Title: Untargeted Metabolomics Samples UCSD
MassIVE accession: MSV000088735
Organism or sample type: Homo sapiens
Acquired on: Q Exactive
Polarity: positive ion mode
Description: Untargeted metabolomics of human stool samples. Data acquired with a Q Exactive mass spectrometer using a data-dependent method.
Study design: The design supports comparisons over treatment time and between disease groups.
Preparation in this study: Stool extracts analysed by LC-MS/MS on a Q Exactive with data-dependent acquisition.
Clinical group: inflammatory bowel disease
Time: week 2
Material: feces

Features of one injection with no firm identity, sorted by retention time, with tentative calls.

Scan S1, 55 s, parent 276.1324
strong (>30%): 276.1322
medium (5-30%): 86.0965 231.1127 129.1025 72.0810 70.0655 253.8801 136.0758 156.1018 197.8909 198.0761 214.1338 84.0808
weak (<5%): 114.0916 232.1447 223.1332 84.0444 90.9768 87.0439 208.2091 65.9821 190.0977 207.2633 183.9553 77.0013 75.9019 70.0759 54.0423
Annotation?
Likely formula C12H19N3O3 ([M+Na]+, ion C12H19N3NaO3+). Another ion of the same compound would help confirm this.
Fragment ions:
70.0655 = C4H8N+
72.0810 = C4H10N+
84.0444 = C4H6NO+ loss of C8H13N2NaO2
84.0808 = C5H10N+ loss of C7H9N2NaO3
86.0965 = C5H12N+ loss of C7H7N2NaO3
87.0439 = C4H7O2+ loss of C8H12N3NaO
114.0916 = C6H12NO+ loss of C6H7N2NaO2
129.1025 = C6H13N2O+ loss of C6H6NNaO2
136.0758 = C8H10NO+ loss of C4H9N2NaO2
156.1018 = C8H14NO2+ loss of C4H5N2NaO
190.0977 = C10H12N3O+ loss of C2H7NaO2
276.1322 = C12H19N3NaO3+ (precursor)

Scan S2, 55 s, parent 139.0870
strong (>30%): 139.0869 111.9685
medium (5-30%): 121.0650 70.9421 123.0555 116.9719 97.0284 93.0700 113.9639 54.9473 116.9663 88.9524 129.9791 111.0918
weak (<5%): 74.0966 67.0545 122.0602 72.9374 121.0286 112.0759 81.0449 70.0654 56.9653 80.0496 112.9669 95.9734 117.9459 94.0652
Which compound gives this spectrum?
Tentative composition C7H11N2O+. This scan alone may not settle the call.

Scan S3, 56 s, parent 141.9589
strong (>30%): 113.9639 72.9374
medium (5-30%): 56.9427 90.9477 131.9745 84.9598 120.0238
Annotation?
Reads as inorganic or metal-containing ion.

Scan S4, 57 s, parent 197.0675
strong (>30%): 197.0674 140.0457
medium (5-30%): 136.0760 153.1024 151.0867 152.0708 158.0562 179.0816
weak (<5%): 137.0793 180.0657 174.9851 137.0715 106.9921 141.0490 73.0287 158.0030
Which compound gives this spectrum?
Likely formula C7H8N4O3 ([M+H]+, ion C7H9N4O3+).

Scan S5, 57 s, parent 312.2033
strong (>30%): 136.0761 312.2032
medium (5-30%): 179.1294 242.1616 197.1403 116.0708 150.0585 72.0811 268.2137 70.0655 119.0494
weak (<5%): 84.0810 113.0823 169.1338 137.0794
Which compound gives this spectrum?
Fragments with one fitting formula: 136.0761 C8H10NO+, 72.0811 C4H10N+, 70.0655 C4H8N+. Commonly read as 136.0761 (tyrosine immonium), though other structures fit. Formula: undetermined. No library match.

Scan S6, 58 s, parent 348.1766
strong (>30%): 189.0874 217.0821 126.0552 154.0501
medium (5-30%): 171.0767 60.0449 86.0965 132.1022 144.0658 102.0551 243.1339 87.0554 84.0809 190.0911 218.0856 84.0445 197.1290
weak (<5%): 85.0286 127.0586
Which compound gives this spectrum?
Tentatively Ser-Glu-Ile, CCC(C)C(NC(=O)C(CCC(=O)O)NC(=O)C(N)CO)C(=O)O or a related isomer (C14H25N3O7, [M+H]+). Class: Carboxylic acids and derivatives.
Ranked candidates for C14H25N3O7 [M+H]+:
Ser-Glu-Leu, CC(C)CC(NC(=O)C(CCC(=O)O)NC(=O)C(N)CO)C(=O)O, p=0.24
Ser-Glu-Ile, CCC(C)C(NC(=O)C(CCC(=O)O)NC(=O)C(N)CO)C(=O)O, p=0.07
something else, p=0.69
Fragment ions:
60.0449 = C2H6NO+
84.0445 = C4H6NO+
84.0809 = C5H10N+
85.0286 = C4H5O2+
86.0965 = C5H12N+
87.0554 = C3H7N2O+
102.0551 = C4H8NO2+
126.0552 = C6H8NO2+
132.1022 = C6H14NO2+
144.0658 = C6H10NO3+
154.0501 = C7H8NO3+ loss of C7H18N2O4
171.0767 = C7H11N2O3+ loss of C7H15NO4
189.0874 = C7H13N2O4+ loss of C7H13NO3
197.1290 = C10H17N2O2+ loss of C4H9NO5
217.0821 = C8H13N2O5+ loss of C6H13NO2
243.1339 = C11H19N2O4+ loss of C3H7NO3

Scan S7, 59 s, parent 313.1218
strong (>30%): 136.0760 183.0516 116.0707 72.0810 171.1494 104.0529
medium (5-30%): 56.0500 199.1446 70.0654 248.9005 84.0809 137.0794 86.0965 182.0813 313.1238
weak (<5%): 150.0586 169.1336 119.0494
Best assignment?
Tentatively Tyr-Met, CSCCC(NC(=O)C(N)Cc1ccc(O)cc1)C(=O)O or a related isomer (C14H20N2O4S, [M+H]+). Class: Carboxylic acids and derivatives.
Ranked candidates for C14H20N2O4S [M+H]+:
Tyr-Met, CSCCC(NC(=O)C(N)Cc1ccc(O)cc1)C(=O)O, p=0.70
Methionyl-tyrosine, CSCCC(N)C(=O)NC(Cc1ccc(O)cc1)C(=O)O, p=0.05
something else, p=0.25
Fragment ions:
56.0500 = C3H6N+
70.0654 = C4H8N+
72.0810 = C4H10N+
84.0809 = C5H10N+
86.0965 = C5H12N+
104.0529 = C4H10NS+
116.0707 = C5H10NO2+ loss of C9H11NO2S
119.0494 = C8H7O+ loss of C6H14N2O3S
136.0760 = C8H10NO+ loss of C6H11NO3S
150.0586 = C5H12NO2S+ loss of C9H9NO2
169.1336 = C9H17N2O+ loss of C5H4O3S
182.0813 = C9H12NO3+ loss of C5H9NOS
199.1446 = C10H19N2O2+ loss of C4H2O2S
313.1238 = C14H21N2O4S+ (precursor)

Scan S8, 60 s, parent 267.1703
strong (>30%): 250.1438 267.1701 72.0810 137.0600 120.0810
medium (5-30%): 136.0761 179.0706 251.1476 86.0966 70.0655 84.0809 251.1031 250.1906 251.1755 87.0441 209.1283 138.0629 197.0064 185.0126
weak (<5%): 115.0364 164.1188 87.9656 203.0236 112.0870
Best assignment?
Likely COc1cc(CCC(=O)NCCCCN)ccc1O (C14H22N2O3, [M+H]+). Class: Phenols.
Ranked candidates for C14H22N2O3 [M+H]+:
COc1cc(CCC(=O)NCCCCN)ccc1O, p=0.72
something else, p=0.28
Fragment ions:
70.0655 = C4H8N+ loss of C10H15NO3
72.0810 = C4H10N+ (piece *CCCCN)
84.0809 = C5H10N+ loss of C9H13NO3
86.0966 = C5H12N+ loss of C9H11NO3
87.0441 = C4H7O2+ loss of C10H16N2O
120.0810 = C8H10N+ loss of C6H13NO3
136.0761 = C8H10NO+ loss of C6H13NO2
137.0600 = C8H9O2+ (piece *Cc1ccc(O)c(OC)c1)
179.0706 = C10H11O3+ (piece *C(=O)CCc1ccc(O)c(OC)c1)
209.1283 = C11H17N2O2+ loss of C3H6O
250.1438 = C14H20NO3+ loss of NH3
267.1701 = C14H23N2O3+ (precursor)

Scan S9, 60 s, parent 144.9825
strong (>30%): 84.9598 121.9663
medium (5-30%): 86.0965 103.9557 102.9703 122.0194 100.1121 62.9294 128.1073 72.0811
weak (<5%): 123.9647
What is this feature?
Reads as inorganic or metal-containing ion.

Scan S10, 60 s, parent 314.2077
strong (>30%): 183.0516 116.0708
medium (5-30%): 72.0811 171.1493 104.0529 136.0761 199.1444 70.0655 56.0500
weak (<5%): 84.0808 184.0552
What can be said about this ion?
Tentative composition C15H28N3O4+. This scan alone may not settle the call.

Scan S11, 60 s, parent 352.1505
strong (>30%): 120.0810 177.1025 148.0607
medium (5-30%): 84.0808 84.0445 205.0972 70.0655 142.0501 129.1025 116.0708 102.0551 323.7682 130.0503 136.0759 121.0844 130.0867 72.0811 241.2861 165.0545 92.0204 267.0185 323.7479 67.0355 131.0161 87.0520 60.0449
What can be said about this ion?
Tentatively Gly-Phe-Glu, NCC(=O)NC(Cc1ccccc1)C(=O)NC(CCC(=O)O)C(=O)O or a related isomer (C16H21N3O6, [M+H]+). Class: Carboxylic acids and derivatives.
Ranked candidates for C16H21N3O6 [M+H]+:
Gly-Phe-Glu, NCC(=O)NC(Cc1ccccc1)C(=O)NC(CCC(=O)O)C(=O)O, p=0.61
Phe-Gly-Glu, NC(Cc1ccccc1)C(=O)NCC(=O)NC(CCC(=O)O)C(=O)O, p=0.03
something else, p=0.36
Fragment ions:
60.0449 = C2H6NO+
70.0655 = C4H8N+
72.0811 = C4H10N+
84.0445 = C4H6NO+
84.0808 = C5H10N+
102.0551 = C4H8NO2+
116.0708 = C5H10NO2+
120.0810 = C8H10N+
129.1025 = C6H13N2O+
130.0503 = C5H8NO3+
130.0867 = C6H12NO2+
136.0759 = C8H10NO+
142.0501 = C6H8NO3+
148.0607 = C5H10NO4+
165.0545 = C9H9O3+ loss of C7H13N3O3
177.1025 = C10H13N2O+ loss of C6H9NO5
205.0972 = C11H13N2O2+ loss of C5H9NO4

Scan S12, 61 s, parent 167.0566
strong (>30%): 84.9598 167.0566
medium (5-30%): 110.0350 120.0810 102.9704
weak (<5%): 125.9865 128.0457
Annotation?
Tentative composition C6H7N4O2+. Much of the strong signal is not assigned to this ion.

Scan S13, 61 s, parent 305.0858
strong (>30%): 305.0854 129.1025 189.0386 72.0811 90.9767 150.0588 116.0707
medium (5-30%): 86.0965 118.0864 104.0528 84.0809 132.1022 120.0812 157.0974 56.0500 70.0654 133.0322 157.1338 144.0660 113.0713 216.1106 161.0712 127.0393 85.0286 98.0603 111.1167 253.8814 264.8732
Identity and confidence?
Fragments with one fitting formula: 157.0974 C7H13N2O2+, 144.0660 C6H10NO3+, 127.0393 C6H7O3+, 118.0864 C5H12NO2+, 116.0707 C5H10NO2+, 113.0713 C5H9N2O+, 98.0603 C5H8NO+, 86.0965 C5H12N+, 85.0286 C4H5O2+, 84.0809 C5H10N+, 72.0811 C4H10N+, 70.0654 C4H8N+, 56.0500 C3H6N+. Commonly read as 86.0965 (leucine or isoleucine immonium), 84.0809 (lysine or pipecolate immonium), 70.0654 (proline immonium), though other structures fit. Formula: undetermined. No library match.

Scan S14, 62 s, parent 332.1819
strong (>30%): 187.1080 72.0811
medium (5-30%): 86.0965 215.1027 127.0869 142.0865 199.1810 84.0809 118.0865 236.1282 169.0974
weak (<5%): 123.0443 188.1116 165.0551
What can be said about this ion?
Tentatively Asp-Val-Val, CC(C)C(NC(=O)C(NC(=O)C(N)CC(=O)O)C(C)C)C(=O)O or a related isomer (C14H25N3O6, [M+H]+). Class: Polypeptides.
Ranked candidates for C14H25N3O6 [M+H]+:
Asp-Val-Val, CC(C)C(NC(=O)C(NC(=O)C(N)CC(=O)O)C(C)C)C(=O)O, p=0.62
something else, p=0.38
Fragment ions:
72.0811 = C4H10N+
84.0809 = C5H10N+
86.0965 = C5H12N+
118.0865 = C5H12NO2+
123.0443 = C7H7O2+
127.0869 = C6H11N2O+
142.0865 = C7H12NO2+ loss of C7H14N2O4
165.0551 = C9H9O3+ loss of C5H17N3O3
169.0974 = C8H13N2O2+ loss of C6H13NO4
187.1080 = C8H15N2O3+ loss of C6H11NO3
199.1810 = C11H23N2O+ loss of C3H3NO5
215.1027 = C9H15N2O4+ loss of C5H11NO2
236.1282 = C13H18NO3+ loss of CH8N2O3

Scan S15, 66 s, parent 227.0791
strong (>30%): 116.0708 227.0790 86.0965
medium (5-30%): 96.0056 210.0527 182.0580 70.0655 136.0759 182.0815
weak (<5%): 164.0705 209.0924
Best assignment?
Tentatively Tryptophan, NC(Cc1c[nH]c2ccccc12)C(=O)O (C11H12N2O2, [M+Na]+).
Ranked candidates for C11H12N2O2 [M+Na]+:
Tryptophan, NC(Cc1c[nH]c2ccccc12)C(=O)O, p=0.58
something else, p=0.42
Fragment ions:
70.0655 = C4H8N+ loss of C7H4NNaO2
96.0056 = C2H3NNaO2+ loss of C9H9N
116.0708 = C5H10NO2+ loss of C6H2NNa
136.0759 = C8H10NO+ loss of C3H2NNaO
164.0705 = C9H10NO2+ loss of C2H2NNa
182.0580 = C10H9NNaO+ loss of CH3NO
210.0527 = C11H9NNaO2+ loss of NH3
227.0790 = C11H12N2NaO2+ (precursor)

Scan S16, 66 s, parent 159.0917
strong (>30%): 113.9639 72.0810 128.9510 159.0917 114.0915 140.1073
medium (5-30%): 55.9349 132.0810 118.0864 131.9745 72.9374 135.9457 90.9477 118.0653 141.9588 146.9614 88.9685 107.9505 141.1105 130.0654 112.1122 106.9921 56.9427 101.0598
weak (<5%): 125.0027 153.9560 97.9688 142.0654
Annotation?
Tentative composition C10H11N2+. Much of the strong signal is not assigned to this ion.

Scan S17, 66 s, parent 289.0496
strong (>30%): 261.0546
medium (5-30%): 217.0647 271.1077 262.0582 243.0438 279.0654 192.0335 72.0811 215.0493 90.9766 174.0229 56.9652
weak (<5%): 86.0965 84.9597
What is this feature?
Neutral losses: CO to 261.0546, CH2O2 to 243.0438. Fragments with one fitting formula: 72.0811 C4H10N+. Tentative formulas, best first: C10H13N2O6S+ 0.19. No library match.

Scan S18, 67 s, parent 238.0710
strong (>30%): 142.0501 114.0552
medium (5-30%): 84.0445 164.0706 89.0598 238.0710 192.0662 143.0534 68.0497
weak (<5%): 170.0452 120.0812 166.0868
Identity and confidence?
Tentatively O=C(CN1C(=O)CCC1C(=O)O)c1ccco1 (C11H11NO5, [M+H]+). Class: Carboxylic acids and derivatives.
Ranked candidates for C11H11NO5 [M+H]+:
O=C(CN1C(=O)CCC1C(=O)O)c1ccco1, p=0.69
something else, p=0.31
Fragment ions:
68.0497 = C4H6N+ loss of C7H6O5
84.0445 = C4H6NO+ loss of C7H6O4
114.0552 = C5H8NO2+ loss of C6H4O3
120.0812 = C8H10N+ loss of C3H2O5
142.0501 = C6H8NO3+ loss of C5H4O2
164.0706 = C9H10NO2+ loss of C2H2O3
166.0868 = C9H12NO2+ loss of C2O3
170.0452 = C7H8NO4+ loss of C4H4O
192.0662 = C10H10NO3+ loss of CH2O2
238.0710 = C11H12NO5+ (precursor)

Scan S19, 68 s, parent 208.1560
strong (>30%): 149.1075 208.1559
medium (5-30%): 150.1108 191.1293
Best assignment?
Tentative composition C10H18N5+.
Ranked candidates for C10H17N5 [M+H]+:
2-[4-(pyridin-2-ylamino)butyl]guanidine, NC(N)=NCCCCNc1ccccn1, p=0.46
something else, p=0.54
Fragment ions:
149.1075 = C9H13N2+ loss of CH5N3
191.1293 = C10H15N4+ loss of NH3
208.1559 = C10H18N5+ (precursor)
